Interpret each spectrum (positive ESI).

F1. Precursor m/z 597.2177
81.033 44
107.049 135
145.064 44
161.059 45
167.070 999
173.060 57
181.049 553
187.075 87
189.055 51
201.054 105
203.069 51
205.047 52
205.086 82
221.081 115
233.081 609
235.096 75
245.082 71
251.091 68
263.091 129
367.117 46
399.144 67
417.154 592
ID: [M+H]+ of C28H36O14; a weak lead is COc1cc(C(=O)C2COC(c3cc(OC)c(OC4OC(CO)C(O)C(O)C4O)c(OC)c3)C2CO)cc(OC)c1O or something close to it. Class: Lignan glycosides. Eluted at 3.0 min.
Peaks:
81.033 C5H5O+
107.049 C7H7O+
145.064 C10H9O+
161.059 C10H9O2+
167.070 C9H11O3+
173.060 C11H9O2+
181.049 C9H9O4+
187.075 C12H11O2+
189.055 C11H9O3+
201.054 C12H9O3+
203.069 C12H11O3+
205.086 C12H13O3+
221.081 C12H13O4+
233.081 C13H13O4+
235.096 C13H15O4+
245.082 C14H13O4+
251.091 C13H15O5+
263.091 C14H15O5+
399.144 C22H23O7+
417.154 C22H25O8+

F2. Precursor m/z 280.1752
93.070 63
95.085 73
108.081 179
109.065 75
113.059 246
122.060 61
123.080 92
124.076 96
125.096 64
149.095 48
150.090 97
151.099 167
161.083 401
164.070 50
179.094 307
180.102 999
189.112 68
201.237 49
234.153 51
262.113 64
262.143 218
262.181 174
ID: Best ion formula, uncertain: C12H26NO6+. Eluted at 3.0 min.
Peaks:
93.070 C7H9+
95.085 C7H11+
109.065 C7H9O+
113.059 C6H9O2+
123.080 C8H11O+
125.096 C8H13O+
149.095 C10H13O+
150.090 C9H12NO+
151.099 C9H13NO+•
161.083 C10H11NO+•
164.070 C9H10NO2+
179.094 C10H13NO2+•
180.102 C10H14NO2+
189.112 C9H17O4+ (loss of C3H9NO2)

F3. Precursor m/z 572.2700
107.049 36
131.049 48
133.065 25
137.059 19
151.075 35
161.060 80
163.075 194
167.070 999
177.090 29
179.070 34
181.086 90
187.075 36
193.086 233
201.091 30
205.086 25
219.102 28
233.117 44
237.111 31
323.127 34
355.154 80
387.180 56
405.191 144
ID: [M+NH4]+ of C27H38O12; a weak lead is Ssioriside, COc1cc(CC(CO)C(COC2OCC(O)C(O)C2O)Cc2cc(OC)c(O)c(OC)c2)cc(OC)c1O or something close to it. Class: Lignan glycosides. Eluted at 3.0 min.
Peaks:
131.049 C9H7O+
161.060 C10H9O2+
163.075 C10H11O2+
167.070 C9H11O3+
181.086 C10H13O3+
193.086 C11H13O3+
233.117 C14H17O3+
405.191 C22H29O7+
Ranked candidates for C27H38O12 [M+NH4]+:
0.69 Ssioriside, COc1cc(CC(CO)C(COC2OCC(O)C(O)C2O)Cc2cc(OC)c(O)c(OC)c2)cc(OC)c1O
0.31 other

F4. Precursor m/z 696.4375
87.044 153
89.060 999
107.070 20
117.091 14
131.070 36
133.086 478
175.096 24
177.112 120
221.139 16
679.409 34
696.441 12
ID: [M+NH4]+ of C30H62O16, probably HO-PEG15-OH, OCCOCCOCCOCCOCCOCCOCCOCCOCCOCCOCCOCCOCCOCCOCCO. Class: Organooxygen compounds. Eluted at 3.1 min.
Peaks:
87.044 C4H7O2+
89.060 C4H9O2+ from *CCOCCO
133.086 C6H13O3+ from *CCOCCOCCO
177.112 C8H17O4+ from *CCOCCOCCOCCO
696.441 precursor
Ranked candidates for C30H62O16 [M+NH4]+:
0.89 HO-PEG15-OH, OCCOCCOCCOCCOCCOCCOCCOCCOCCOCCOCCOCCOCCOCCOCCO
0.11 other

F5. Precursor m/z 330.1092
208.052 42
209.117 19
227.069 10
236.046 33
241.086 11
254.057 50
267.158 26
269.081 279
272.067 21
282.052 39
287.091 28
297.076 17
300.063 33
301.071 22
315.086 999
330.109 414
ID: Likely metal adduct ion. Eluted at 3.1 min.

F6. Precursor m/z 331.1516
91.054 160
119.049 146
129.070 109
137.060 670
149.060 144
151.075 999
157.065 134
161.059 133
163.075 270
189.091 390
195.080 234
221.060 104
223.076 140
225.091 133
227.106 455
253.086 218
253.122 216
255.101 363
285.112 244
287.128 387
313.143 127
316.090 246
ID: Small ions: 129.070 C10H9+, 91.054 C7H7+. Formula candidates: C17H24NaO5+ (score 0.09, explains 82%). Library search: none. Eluted at 3.1 min.

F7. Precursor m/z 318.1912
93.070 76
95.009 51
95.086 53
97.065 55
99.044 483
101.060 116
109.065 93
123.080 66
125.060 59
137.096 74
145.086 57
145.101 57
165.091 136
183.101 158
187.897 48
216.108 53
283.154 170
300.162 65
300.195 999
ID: Best ion formula, uncertain: C15H28NO6+. This ion alone may not settle the call. Eluted at 3.1 min.
Peaks:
93.070 C7H9+
95.086 C7H11+
97.065 C6H9O+
99.044 C5H7O2+
101.060 C5H9O2+
109.065 C7H9O+
123.080 C8H11O+
125.060 C7H9O2+
137.096 C9H13O+
145.086 C7H13O3+
145.101 C11H13+
165.091 C10H13O2+
183.101 C10H15O3+
283.154 C15H23O5+ (loss of H2O + NH3)

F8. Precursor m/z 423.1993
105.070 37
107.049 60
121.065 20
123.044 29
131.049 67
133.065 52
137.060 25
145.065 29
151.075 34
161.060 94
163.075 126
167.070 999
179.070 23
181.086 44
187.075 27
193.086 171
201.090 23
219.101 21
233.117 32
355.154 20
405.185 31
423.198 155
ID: [M+H]+ of C22H30O8; best candidate, uncertain: 5,5'-Dimethoxysecoisolariciresinol, COc1cc(CC(CO)C(CO)Cc2cc(OC)c(O)c(OC)c2)cc(OC)c1O. Class: Dibenzylbutane lignans. Eluted at 3.1 min.
Peaks:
107.049 C7H7O+
131.049 C9H7O+
133.065 C9H9O+
161.060 C10H9O2+
163.075 C10H11O2+
167.070 C9H11O3+
181.086 C10H13O3+
193.086 C11H13O3+
423.198 precursor
Ranked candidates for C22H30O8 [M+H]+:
0.56 5,5'-Dimethoxysecoisolariciresinol, COc1cc(CC(CO)C(CO)Cc2cc(OC)c(O)c(OC)c2)cc(OC)c1O
0.04 COc1cc(CC(O)C(O)CC(O)CCc2cc(OC)c(O)c(OC)c2)ccc1O
0.40 other

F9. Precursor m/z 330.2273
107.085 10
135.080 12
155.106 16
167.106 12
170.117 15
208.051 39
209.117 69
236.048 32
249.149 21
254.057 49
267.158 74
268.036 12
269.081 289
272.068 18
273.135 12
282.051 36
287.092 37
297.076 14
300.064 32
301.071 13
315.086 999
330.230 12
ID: Composition C17H32NO5+; not identified further. This scan alone may not settle the call. Much of the strong signal is not assigned to this ion. Eluted at 3.1 min.

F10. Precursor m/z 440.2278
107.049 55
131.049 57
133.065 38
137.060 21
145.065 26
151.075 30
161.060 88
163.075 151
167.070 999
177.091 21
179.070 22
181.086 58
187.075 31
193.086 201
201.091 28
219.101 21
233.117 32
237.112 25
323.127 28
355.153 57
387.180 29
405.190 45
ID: [M+NH4]+ of C22H30O8; best candidate, uncertain: 5,5'-Dimethoxysecoisolariciresinol, COc1cc(CC(CO)C(CO)Cc2cc(OC)c(O)c(OC)c2)cc(OC)c1O. Class: Dibenzylbutane lignans. Eluted at 3.1 min.
Peaks:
107.049 C7H7O+
131.049 C9H7O+
161.060 C10H9O2+
163.075 C10H11O2+
167.070 C9H11O3+
181.086 C10H13O3+
193.086 C11H13O3+
355.153 C21H23O5+ (loss of CH11NO3)
405.190 C22H29O7+ (loss of H2O + NH3)
Ranked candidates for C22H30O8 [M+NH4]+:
0.54 5,5'-Dimethoxysecoisolariciresinol, COc1cc(CC(CO)C(CO)Cc2cc(OC)c(O)c(OC)c2)cc(OC)c1O
0.46 other

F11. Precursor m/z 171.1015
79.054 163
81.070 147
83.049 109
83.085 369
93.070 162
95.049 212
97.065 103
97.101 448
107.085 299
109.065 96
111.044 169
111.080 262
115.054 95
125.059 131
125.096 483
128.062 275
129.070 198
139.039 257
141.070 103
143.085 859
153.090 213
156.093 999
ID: C9H15O3+; most likely C9H14O3 as [M+H]+. No structure assigned. Eluted at 3.1 min.
Peaks:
79.054 C6H7+ (loss of C3H8O3)
81.070 C6H9+ (loss of C3H6O3)
83.049 C5H7O+ (loss of C4H8O2)
83.085 C6H11+ (loss of C3H4O3)
93.070 C7H9+ (loss of C2H6O3)
95.049 C6H7O+ (loss of C3H8O2)
97.065 C6H9O+ (loss of C3H6O2)
97.101 C7H13+ (loss of C2H2O3)
107.085 C8H11+ (loss of CH2O2 + H2O)
109.065 C7H9O+ (loss of C2H6O2)
111.044 C6H7O2+ (loss of C3H8O)
111.080 C7H11O+ (loss of C2H4O2)
125.059 C7H9O2+ (loss of C2H6O)
125.096 C8H13O+ (loss of CH2O2)
153.090 C9H13O2+ (loss of H2O)

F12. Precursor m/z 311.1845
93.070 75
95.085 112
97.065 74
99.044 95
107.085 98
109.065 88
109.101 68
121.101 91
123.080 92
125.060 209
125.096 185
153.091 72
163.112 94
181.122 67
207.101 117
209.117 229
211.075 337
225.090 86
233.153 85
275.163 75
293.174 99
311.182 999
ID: Reads as calcium adduct ion (CaC11H31N2O5+). Eluted at 3.2 min.

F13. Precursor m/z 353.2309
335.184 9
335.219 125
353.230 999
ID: Best ion formula, uncertain: C18H34NaO5+. This scan alone may not settle the call. Eluted at 3.2 min.
Peaks:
335.219 C18H32NaO4+ (loss of H2O)
353.230 precursor

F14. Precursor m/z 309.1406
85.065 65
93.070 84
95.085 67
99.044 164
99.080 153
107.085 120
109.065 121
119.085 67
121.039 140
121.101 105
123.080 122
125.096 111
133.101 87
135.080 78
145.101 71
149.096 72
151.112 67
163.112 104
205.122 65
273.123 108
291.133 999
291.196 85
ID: Small ions: 151.112 C10H15O+, 149.096 C10H13O+, 145.101 C11H13+, 125.096 C8H13O+, 123.080 C8H11O+, 121.101 C9H13+, 119.085 C9H11+, 109.065 C7H9O+, 107.085 C8H11+, 99.080 C6H11O+, 99.044 C5H7O2+, 95.085 C7H11+, 93.070 C7H9+, 85.065 C5H9O+. No confident formula. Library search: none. Eluted at 3.2 min.

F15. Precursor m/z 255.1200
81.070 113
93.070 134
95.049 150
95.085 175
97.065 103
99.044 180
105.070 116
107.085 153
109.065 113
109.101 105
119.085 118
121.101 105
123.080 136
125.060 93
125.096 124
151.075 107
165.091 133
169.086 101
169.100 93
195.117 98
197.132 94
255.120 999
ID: Best ion formula, uncertain: C11H20NaO5+. This ion alone may not settle the call. Eluted at 3.2 min.
Peaks:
81.070 C6H9+
93.070 C7H9+
95.049 C6H7O+
95.085 C7H11+
97.065 C6H9O+
99.044 C5H7O2+
105.070 C8H9+
107.085 C8H11+
109.065 C7H9O+
109.101 C8H13+
119.085 C9H11+
121.101 C9H13+
123.080 C8H11O+
125.060 C7H9O2+
125.096 C8H13O+
151.075 C9H11O2+
165.091 C10H13O2+ (loss of CH7NaO3)
169.086 C9H13O3+ (loss of C2H7NaO2)
255.120 precursor

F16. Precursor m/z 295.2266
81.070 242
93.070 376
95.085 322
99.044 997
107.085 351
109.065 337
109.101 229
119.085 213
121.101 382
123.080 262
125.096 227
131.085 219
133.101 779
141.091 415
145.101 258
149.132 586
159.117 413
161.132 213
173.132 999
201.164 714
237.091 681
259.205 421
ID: C18H31O3+; most likely C18H30O3 as [M+H]+. No structure assigned. Eluted at 3.2 min.
Peaks:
81.070 C6H9+
93.070 C7H9+
95.085 C7H11+
99.044 C5H7O2+
107.085 C8H11+
109.065 C7H9O+
109.101 C8H13+
119.085 C9H11+
121.101 C9H13+
123.080 C8H11O+
125.096 C8H13O+
131.085 C10H11+
133.101 C10H13+
141.091 C8H13O2+
145.101 C11H13+
149.132 C11H17+
159.117 C12H15+
161.132 C12H17+
201.164 C15H21+ (loss of C3H10O3)
259.205 C18H27O+ (loss of 2 H2O)

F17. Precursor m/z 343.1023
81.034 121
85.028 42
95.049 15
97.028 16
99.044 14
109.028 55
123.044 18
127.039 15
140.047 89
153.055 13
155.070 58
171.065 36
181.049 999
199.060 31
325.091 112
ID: [M+H-H2O]+ of C15H20O10; a weak lead is COc1cc(C(=O)OCC2OC(O)C(O)C(O)C2O)cc(OC)c1O or something close to it. Class: Tannins. Eluted at 3.3 min.
Peaks:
81.034 C5H5O+
85.028 C4H5O2+
109.028 C6H5O2+
155.070 C8H11O3+
181.049 C9H9O4+
325.091 C15H17O8+ (loss of H2O)
Ranked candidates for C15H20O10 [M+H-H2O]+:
0.59 COc1cc(C(=O)OCC2OC(O)C(O)C(O)C2O)cc(OC)c1O
0.05 Benzoic acid + 1O, 2MeO, O-Hex, COc1cc(C(=O)OC2OC(CO)C(O)C(O)C2O)cc(OC)c1O
0.36 other

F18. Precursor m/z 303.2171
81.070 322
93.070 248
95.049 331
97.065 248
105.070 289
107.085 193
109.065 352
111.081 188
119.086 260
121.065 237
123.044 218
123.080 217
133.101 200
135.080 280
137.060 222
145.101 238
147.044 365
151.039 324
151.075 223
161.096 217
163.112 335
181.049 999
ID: C16H31O5+; most likely C16H30O5 as [M+H]+. No structure assigned. This scan alone may not settle the call. Eluted at 3.3 min.
Peaks:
81.070 C6H9+
93.070 C7H9+
95.049 C6H7O+
97.065 C6H9O+
105.070 C8H9+
107.085 C8H11+
109.065 C7H9O+
111.081 C7H11O+
119.086 C9H11+
121.065 C8H9O+
123.044 C7H7O2+
123.080 C8H11O+
133.101 C10H13+
137.060 C8H9O2+
145.101 C11H13+
151.075 C9H11O2+
161.096 C11H13O+
163.112 C11H15O+

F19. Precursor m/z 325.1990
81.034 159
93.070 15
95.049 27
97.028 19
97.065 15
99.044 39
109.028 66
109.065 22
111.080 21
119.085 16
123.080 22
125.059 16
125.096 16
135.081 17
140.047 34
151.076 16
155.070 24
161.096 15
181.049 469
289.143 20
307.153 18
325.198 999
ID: Best ion formula, uncertain: C16H30NaO5+. This ion alone may not settle the call. Eluted at 3.3 min.

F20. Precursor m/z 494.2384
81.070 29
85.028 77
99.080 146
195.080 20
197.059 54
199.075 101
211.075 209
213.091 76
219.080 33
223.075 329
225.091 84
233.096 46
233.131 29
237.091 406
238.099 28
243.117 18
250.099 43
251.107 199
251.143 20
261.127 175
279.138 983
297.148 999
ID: [M+NH4]+ of C25H32O9; a weak lead is OCC1OC(OC2CCc3ccc(O)c(c3)-c3cc(ccc3O)CCC(O)C2)C(O)C(O)C1O or something close to it. Eluted at 3.3 min.
Peaks:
85.028 C4H5O2+
99.080 C6H11O+
197.059 C13H9O2+
199.075 C13H11O2+
211.075 C14H11O2+
213.091 C14H13O2+
223.075 C15H11O2+
225.091 C15H13O2+
233.096 C17H13O+
237.091 C16H13O2+
251.107 C17H15O2+
261.127 C19H17O+
297.148 C19H21O3+
Ranked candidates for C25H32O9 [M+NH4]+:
0.26 OCC1OC(OC2CCc3ccc(O)c(c3)-c3cc(ccc3O)CCC(O)C2)C(O)C(O)C1O
0.74 other

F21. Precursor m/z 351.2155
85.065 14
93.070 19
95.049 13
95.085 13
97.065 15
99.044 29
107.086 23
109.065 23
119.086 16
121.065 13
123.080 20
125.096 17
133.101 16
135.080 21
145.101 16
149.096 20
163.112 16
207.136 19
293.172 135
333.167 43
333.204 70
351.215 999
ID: C18H32NaO5+; most likely C18H32O5 as [M+Na]+. No structure assigned. This scan alone may not settle the call. Eluted at 3.3 min.
Peaks:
85.065 C5H9O+
93.070 C7H9+
95.049 C6H7O+
95.085 C7H11+
97.065 C6H9O+
99.044 C5H7O2+
107.086 C8H11+
109.065 C7H9O+
119.086 C9H11+
121.065 C8H9O+
123.080 C8H11O+
125.096 C8H13O+
133.101 C10H13+
145.101 C11H13+
149.096 C10H13O+
163.112 C11H15O+
207.136 C11H20NaO2+
293.172 C15H26NaO4+ (loss of C3H6O)
333.204 C18H30NaO4+ (loss of H2O)
351.215 precursor
Ranked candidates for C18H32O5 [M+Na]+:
0.10 12-(5-ethyloxolan-2-yl)-7,12-dihydroxydodec-9-enoic acid, CCC1CCC(C(O)CC=CCC(O)CCCCCC(=O)O)O1
0.03 CCC(O)C1CC(O)C(CC=CCCCCCCCC(=O)O)O1
0.87 other

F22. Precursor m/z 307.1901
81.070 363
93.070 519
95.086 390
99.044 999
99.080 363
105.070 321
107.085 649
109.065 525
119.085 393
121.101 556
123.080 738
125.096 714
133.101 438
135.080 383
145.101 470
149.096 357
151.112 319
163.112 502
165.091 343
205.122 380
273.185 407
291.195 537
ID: Best ion formula, uncertain: C18H27O4+. Eluted at 3.3 min.
Peaks:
81.070 C6H9+
93.070 C7H9+
95.086 C7H11+
99.044 C5H7O2+
99.080 C6H11O+
105.070 C8H9+
107.085 C8H11+
109.065 C7H9O+
119.085 C9H11+
121.101 C9H13+
123.080 C8H11O+
125.096 C8H13O+
133.101 C10H13+
145.101 C11H13+
149.096 C10H13O+
151.112 C10H15O+
163.112 C11H15O+
165.091 C10H13O2+
205.122 C13H17O2+

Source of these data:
Source given for the study: Homo sapiens
Instrument: Q Exactive
Sample: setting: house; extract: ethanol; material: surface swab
Dataset: Homechem LCMS data
